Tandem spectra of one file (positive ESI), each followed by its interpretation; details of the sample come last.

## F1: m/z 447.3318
strong (>30%): 411.311 [C24H43O5+ (2 H2O lost)] 147.066 [C6H11O4+] 129.055 [C6H9O3+] 111.044 [C6H7O2+] 83.049 [C5H7O+] 69.034 [C4H5O+]
medium (5-30%): 429.323 [C24H45O6+ (H2O lost)] 412.315 265.253 [C18H33O+] 247.242 165.076 [C6H13O5+] 149.133 [C11H17+] 135.117 [C10H15+] 121.102 [C9H13+] 109.102 [C8H13+] 99.044 [C5H7O2+] 97.101 [C7H13+] 95.086 [C7H11+] 93.070 [C7H9+] 85.029 [C4H5O2+] 83.086 [C6H11+] 81.070 [C6H9+] 81.034 [C5H5O+] 69.070 [C5H9+] 67.055 [C5H7+] 57.070 [C4H9+] 57.034 [C3H5O+] 55.055 [C4H7+]
Call: Likely formula C24H46O7 ([M+H]+, ion C24H47O7+). Likely class: Fatty Acyls. (p = 0.99). RT 5.2 min.

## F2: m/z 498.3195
strong (>30%): 263.237 [C18H31O+] 245.227 [C18H29+] 129.055 [C6H9O3+] 111.044 [C6H7O2+] 95.086 [C7H11+] 83.049 [C5H7O+] 81.070 [C6H9+] 69.034 [C4H5O+] 59.050 [C3H7O+]
medium (5-30%): 463.283 [C23H44O7P+ (H2O + NH3 lost)] 445.273 [C23H42O6P+ (2 H2O + NH3 lost)] 409.295 264.241 161.133 [C12H17+] 147.066 [C6H11O4+] 133.102 [C10H13+] 123.117 [C9H15+] 109.102 [C8H13+] 99.044 [C5H7O2+] 97.101 [C7H13+] 85.029 [C4H5O2+] 83.086 [C6H11+] 81.034 [C5H5O+] 69.070 [C5H9+] 67.055 [C5H7+] 57.070 [C4H9+] 57.034 [C3H5O+] 55.055 [C4H7+]
Call: Best ion formula, uncertain: C23H49NO8P+. Another ion of the same compound would help confirm this. (p = 0.72). RT 5.2 min.

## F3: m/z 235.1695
strong (>30%): 235.169 [C15H23O2+ (precursor)]
medium (5-30%): 179.107 [C11H15O2+ (C4H8 lost)] 172.978 159.065 57.070 [C4H9+]
weak (<5%): 217.195 180.110 147.117 [C11H15+ (C4H8O2 lost)] 133.102 [C10H13+] 123.045 [C7H7O2+] 109.101 [C8H13+] 102.055 99.044 [C5H7O2+] 95.086 [C7H11+] 81.070 [C6H9+]
Call: Likely formula C15H22O2 ([M+H]+, ion C15H23O2+). (p = 0.84). RT 5.2 min.
Structure candidates for C15H22O2 [M+H]+, most likely first: Petasol, C=C(C)C1CC2(C)C(=CC1=O)CCC(O)C2C: 30%; 3,5-Ditert-butyl-4-hydroxybenzaldehyde, CC(C)(C)c1cc(C=O)cc(C(C)(C)C)c1O: 15%; 3,5-Di-tert-butylsalicylaldehyde, CC(C)(C)c1cc(C=O)c(O)c(C(C)(C)C)c1: 4%; none of these: 51%

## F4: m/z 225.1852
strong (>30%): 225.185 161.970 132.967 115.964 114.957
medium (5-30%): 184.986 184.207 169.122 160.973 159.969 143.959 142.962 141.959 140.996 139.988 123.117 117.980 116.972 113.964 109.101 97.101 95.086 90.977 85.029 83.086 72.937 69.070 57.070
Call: Best ion formula, uncertain: C14H25O2+. Much of the strong signal is not assigned to this ion. RT 5.2 min.

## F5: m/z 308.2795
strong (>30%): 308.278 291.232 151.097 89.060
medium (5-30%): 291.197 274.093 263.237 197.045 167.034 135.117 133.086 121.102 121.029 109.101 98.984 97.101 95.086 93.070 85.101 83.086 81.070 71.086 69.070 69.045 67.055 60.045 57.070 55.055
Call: By mass alone: 151.097 C6H15O4+, 97.101 C7H13+, 95.086 C7H11+, 93.070 C7H9+, 89.060 C4H9O2+, 85.101 C6H13+, 83.086 C6H11+, 81.070 C6H9+, 71.086 C5H11+, 69.070 C5H9+, 69.045 C3H5N2+, 67.055 C5H7+, 60.045 C2H6NO+, 57.070 C4H9+, 55.055 C4H7+. Possible markers: 89.060 (polyethylene glycol unit). Formula: undetermined. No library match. RT 5.2 min.

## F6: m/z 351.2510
strong (>30%): 351.251 [C19H36NaO4+ (precursor)]
medium (5-30%): 195.123 151.112 [C10H15O+] 133.086 109.065 [C7H9O+] 89.060 71.086 [C5H11+]
weak (<5%): 335.280 195.064 [C8H12NaO4+] 181.048 [C7H10NaO4+] 179.034 165.091 [C10H13O2+] 135.118 [C10H15+] 121.101 [C9H13+] 107.086 [C8H11+] 97.101 [C7H13+] 95.086 [C7H11+] 95.049 [C6H7O+] 93.070 [C7H9+] 93.037 85.101 [C6H13+] 83.086 [C6H11+] 81.070 [C6H9+] 80.948 69.070 [C5H9+] 69.045 60.045 57.070 [C4H9+]
Call: Tentatively the lipid MG 16:1 (C19H36O4, [M+Na]+). (p = 0.56). RT 5.2 min.

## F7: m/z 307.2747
strong (>30%): 307.275 [C19H35N2O+ (precursor)]
medium (5-30%): 95.086 [C7H11+] 69.045 [C3H5N2+] 57.070 [C4H9+]
weak (<5%): 291.232 291.117 290.113 151.097 135.117 [C10H15+] 133.086 123.117 [C9H15+] 121.102 [C9H13+] 109.101 [C8H13+] 107.086 [C8H11+] 97.101 [C7H13+] 90.977 89.060 85.101 [C6H13+] 83.086 [C6H11+] 81.070 [C6H9+] 71.086 [C5H11+] 69.070 [C5H9+] 67.055 [C5H7+] 55.055 [C4H7+]
Call: Best ion formula, uncertain: C19H35N2O+. (p = 0.88). RT 5.2 min.

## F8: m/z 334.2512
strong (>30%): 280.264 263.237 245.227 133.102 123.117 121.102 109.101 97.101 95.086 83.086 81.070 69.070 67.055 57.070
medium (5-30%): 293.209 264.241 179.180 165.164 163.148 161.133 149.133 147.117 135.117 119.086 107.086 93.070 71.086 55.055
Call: By mass alone: 165.164 C12H21+, 163.148 C12H19+, 161.133 C12H17+, 149.133 C11H17+, 147.117 C11H15+, 135.117 C10H15+, 133.102 C10H13+, 123.117 C9H15+, 121.102 C9H13+, 119.086 C9H11+, 109.101 C8H13+, 107.086 C8H11+, 97.101 C7H13+, 95.086 C7H11+, 93.070 C7H9+, 83.086 C6H11+, 81.070 C6H9+, 71.086 C5H11+, 69.070 C5H9+, 67.055 C5H7+, 57.070 C4H9+, 55.055 C4H7+. Formula: undetermined. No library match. RT 5.2 min.

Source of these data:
Sample origin: Mus musculus
Acquired on: Q Exactive
Material: blood plasma
Time: 10 weeks
Dataset: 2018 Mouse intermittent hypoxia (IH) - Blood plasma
Tags: intermittent hypoxia, Blood plasma
